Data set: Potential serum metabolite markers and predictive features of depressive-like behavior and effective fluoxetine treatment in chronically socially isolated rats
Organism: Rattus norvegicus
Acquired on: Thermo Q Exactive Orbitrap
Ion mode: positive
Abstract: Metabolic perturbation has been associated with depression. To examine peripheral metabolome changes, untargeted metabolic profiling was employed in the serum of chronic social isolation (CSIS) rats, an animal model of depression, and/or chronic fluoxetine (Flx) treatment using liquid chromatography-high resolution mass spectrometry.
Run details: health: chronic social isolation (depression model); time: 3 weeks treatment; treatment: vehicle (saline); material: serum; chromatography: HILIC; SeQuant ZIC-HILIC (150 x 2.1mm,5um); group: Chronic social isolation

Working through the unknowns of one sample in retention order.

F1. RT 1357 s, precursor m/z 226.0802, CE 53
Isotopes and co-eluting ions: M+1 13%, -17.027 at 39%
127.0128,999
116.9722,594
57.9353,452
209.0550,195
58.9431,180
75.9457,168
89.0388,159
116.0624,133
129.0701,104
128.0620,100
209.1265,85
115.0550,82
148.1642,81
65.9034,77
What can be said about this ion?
Composition C12H15ClNO+; not identified further. What was isolated is the M+2 isotope of that ion.

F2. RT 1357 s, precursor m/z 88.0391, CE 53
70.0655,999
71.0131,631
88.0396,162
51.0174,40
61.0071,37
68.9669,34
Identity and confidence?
Composition C3H6NO2+; not identified further. The spectrum may be mixed.

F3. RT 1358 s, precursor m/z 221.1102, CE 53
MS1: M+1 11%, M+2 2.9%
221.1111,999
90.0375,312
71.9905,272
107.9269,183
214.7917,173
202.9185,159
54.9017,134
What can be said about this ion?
[M+H]+ of C12H16N2S; best candidate, uncertain: Xylazine, Cc1cccc(C)c1NC1=NCCCS1.

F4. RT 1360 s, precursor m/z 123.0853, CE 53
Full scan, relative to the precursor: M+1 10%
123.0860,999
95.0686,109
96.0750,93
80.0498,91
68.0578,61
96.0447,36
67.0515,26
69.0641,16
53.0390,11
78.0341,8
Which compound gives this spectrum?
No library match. No confident formula. Neutral losses: HCN to 96.0750.

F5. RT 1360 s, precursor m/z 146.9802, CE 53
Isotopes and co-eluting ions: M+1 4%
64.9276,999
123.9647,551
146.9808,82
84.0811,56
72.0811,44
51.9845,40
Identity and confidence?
Reads as inorganic or metal-containing ion.

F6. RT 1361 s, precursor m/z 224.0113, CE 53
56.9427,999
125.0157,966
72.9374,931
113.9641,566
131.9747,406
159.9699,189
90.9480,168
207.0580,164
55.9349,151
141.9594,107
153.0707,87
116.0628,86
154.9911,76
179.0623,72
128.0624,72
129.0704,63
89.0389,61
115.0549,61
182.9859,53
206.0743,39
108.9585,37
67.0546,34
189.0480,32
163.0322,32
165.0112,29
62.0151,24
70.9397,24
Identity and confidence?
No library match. No confident formula. The spectrum may be mixed.

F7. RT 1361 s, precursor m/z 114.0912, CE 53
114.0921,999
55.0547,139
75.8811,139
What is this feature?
Composition C6H12NO+; not identified further. This scan alone may not settle the call. The spectrum may be mixed.
Fragment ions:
- 55.0547 C4H7+ (loss of C2H5NO)
- 114.0921 C6H12NO+ (precursor)

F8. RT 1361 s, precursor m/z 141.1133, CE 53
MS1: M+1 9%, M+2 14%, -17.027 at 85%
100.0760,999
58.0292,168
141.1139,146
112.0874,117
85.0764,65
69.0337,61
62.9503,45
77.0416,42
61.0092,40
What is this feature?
Composition C6H13N4+; not identified further. Much of the strong signal is not assigned to this ion.

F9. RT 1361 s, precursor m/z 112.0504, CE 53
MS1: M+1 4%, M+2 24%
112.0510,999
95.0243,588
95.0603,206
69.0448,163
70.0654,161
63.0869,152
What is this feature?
[M+H]+ of C4H5N3O; a weak lead is Cytosine, N=c1ccnc(O)[nH]1 or something close to it.
Possible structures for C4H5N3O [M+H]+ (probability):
- Cytosine, N=c1ccnc(O)[nH]1: 0.41
- Imexon, NC1=NC(=O)N2CC12: 0.04
- other: 0.55
Fragment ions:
- 69.0448 C3H5N2+ (loss of HNCO)
- 95.0243 C4H3N2O+ (loss of NH3)
- 112.0510 C4H6N3O+ (precursor)

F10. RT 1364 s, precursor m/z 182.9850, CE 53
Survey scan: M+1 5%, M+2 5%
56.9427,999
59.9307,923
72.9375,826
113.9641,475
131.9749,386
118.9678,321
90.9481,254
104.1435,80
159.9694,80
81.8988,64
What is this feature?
Reads as inorganic or metal-containing ion.

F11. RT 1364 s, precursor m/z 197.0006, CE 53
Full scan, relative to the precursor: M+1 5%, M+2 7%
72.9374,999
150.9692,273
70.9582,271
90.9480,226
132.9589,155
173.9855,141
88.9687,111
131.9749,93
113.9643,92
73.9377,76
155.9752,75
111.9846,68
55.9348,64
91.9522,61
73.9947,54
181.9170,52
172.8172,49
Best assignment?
Reads as inorganic or metal-containing ion.

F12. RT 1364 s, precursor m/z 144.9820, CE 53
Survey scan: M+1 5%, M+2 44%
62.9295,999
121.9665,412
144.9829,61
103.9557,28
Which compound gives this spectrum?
Reads as inorganic or metal-containing ion.

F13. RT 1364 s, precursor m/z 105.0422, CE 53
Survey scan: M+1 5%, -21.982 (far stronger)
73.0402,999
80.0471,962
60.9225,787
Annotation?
Composition C4H6N2Na+; not identified further. This ion alone may not settle the call.

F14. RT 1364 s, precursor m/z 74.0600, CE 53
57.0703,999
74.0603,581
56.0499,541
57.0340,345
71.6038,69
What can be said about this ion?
Likely formula C3H7NO ([M+H]+, ion C3H8NO+). The spectrum may be mixed.

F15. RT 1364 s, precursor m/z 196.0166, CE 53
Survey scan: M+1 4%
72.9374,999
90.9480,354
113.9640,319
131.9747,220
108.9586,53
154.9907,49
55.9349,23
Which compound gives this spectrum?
Reads as inorganic or metal-containing ion.

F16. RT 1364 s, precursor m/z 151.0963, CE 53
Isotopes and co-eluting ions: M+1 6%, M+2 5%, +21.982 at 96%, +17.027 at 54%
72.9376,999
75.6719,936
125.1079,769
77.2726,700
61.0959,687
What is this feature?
Ion formula probably C6H15O4+. This scan alone may not settle the call. Much of the strong signal is not assigned to this ion.
